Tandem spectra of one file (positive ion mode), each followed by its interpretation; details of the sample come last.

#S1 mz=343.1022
• 95.0860 7 <C7H11+>
• 99.0445 7 <C5H7O2+>
• 123.0806 8 <C8H11O+>
• 125.0962 7 <C8H13O+>
• 155.0702 7 <C8H11O3+ (C7H8O6 lost)>
• 181.0494 100 <C9H9O4+ (C6H10O5 lost)>
• 182.0528 12
• 183.1015 12 <C10H15O3+ (C5H4O6 lost)>
• 267.1588 7
• 327.1795 8
Annotation?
Best ion formula, uncertain: C15H19O9+. It comes off at 3.4 min.

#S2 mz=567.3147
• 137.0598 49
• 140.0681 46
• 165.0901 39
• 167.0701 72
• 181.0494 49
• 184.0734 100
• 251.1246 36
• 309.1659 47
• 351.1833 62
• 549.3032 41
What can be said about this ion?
Formula candidates: C29H44N4NaO6+ (score 0.09, explains 100%). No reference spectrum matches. It comes off at 3.5 min.

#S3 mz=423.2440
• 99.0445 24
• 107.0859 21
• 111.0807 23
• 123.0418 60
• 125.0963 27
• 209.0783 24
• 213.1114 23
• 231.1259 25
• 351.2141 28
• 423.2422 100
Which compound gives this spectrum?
Low-mass fragments fit 125.0963 C8H13O+, 111.0807 C7H11O+, 107.0859 C8H11+, 99.0445 C5H7O2+. Formula: undetermined. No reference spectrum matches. It comes off at 3.5 min.

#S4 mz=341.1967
• 81.0705 38 <C6H9+>
• 93.0704 53 <C7H9+>
• 95.0860 39 <C7H11+>
• 99.0445 37 <C5H7O2+>
• 107.0859 44 <C8H11+>
• 125.0962 42 <C8H13O+>
• 135.0805 36 <C9H11O+>
• 137.0598 47 <C8H9O2+>
• 155.1066 38 <C9H15O2+ (C9H14O4 lost)>
• 181.0495 100 <C9H9O4+ (C9H20O2 lost)>
Annotation?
Best ion formula, uncertain: C18H29O6+. This scan alone may not settle the call. It comes off at 3.5 min.

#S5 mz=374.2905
• 125.0944 29
• 127.1100 22
• 155.1066 28 <C9H15O2+>
• 193.1587 42 <C13H21O+ (C7H19NO4 lost)>
• 211.1691 77 <C13H23O2+ (C7H17NO3 lost)>
• 275.2004 29 <C18H27O2+ (C2H13NO3 lost)>
• 293.2108 76 <C18H29O3+ (C2H11NO2 lost)>
• 311.2214 100 <C18H31O4+ (C2H9NO lost)>
• 312.2247 24
• 374.2906 24 <C20H40NO5+ precursor>
Annotation?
Best ion formula, uncertain: C20H40NO5+. This scan alone may not settle the call. It comes off at 3.4 min.

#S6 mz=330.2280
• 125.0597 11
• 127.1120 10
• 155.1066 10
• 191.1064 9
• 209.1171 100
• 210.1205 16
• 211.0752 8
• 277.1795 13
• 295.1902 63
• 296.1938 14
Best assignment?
C17H32NO5+; most likely C17H28O5 as [M+NH4]+. No structure assigned. Some main peaks are unassigned, so the spectrum may be mixed. It comes off at 3.5 min.

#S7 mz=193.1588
• 93.0703 16 <C7H9+ (C6H12O lost)>
• 105.0702 10 <C8H9+ (C5H12O lost)>
• 107.0858 21 <C8H11+ (C5H10O lost)>
• 119.0857 17 <C9H11+ (C4H10O lost)>
• 133.1012 34 <C10H13+ (C3H8O lost)>
• 135.1168 100 <C10H15+ (C3H6O lost)>
• 136.1201 12
• 161.0596 12
• 175.1480 42 <C13H19+ (H2O lost)>
• 193.1586 22 <C13H21O+ precursor>
What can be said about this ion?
C13H21O+; most likely C13H20O as [M+H]+. No structure assigned. It comes off at 3.5 min.
Chance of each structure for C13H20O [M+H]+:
  5% Ionone, CC(=O)C=CC1C(C)=CCCC1(C)C
  5% 1-(3-methyl-6-prop-1-en-2-ylcyclohex-2-en-1-yl)propan-2-one, C=C(C)C1CCC(C)=CC1CC(C)=O
  4% pseudoionone, CC(=O)C=CC=C(C)CCC=C(C)C
  86% none of these

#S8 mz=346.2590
• 99.0445 25 <C5H7O2+>
• 123.0806 25 <C8H11O+>
• 125.0962 100 <C8H13O+>
• 127.1118 35 <C8H15O+>
• 141.0910 22 <C8H13O2+>
• 155.1066 44 <C9H15O2+ (C9H21NO3 lost)>
• 275.2003 37 <C18H27O2+ (H9NO3 lost)>
• 293.2105 62 <C18H29O3+ (2 H2O + NH3 lost)>
• 311.2209 88 <C18H31O4+ (H2O + NH3 lost)>
• 312.2246 24
Which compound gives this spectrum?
C18H36NO5+; most likely C18H32O5 as [M+NH4]+. No structure assigned. It comes off at 3.5 min.

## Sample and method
Listed for the study as a whole: Homo sapiens, environmental samples
Instrument: Orbitrap (Q-Exactive)
Preparation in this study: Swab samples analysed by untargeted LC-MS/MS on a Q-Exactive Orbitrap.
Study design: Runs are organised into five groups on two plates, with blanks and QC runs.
Sample: material: swab
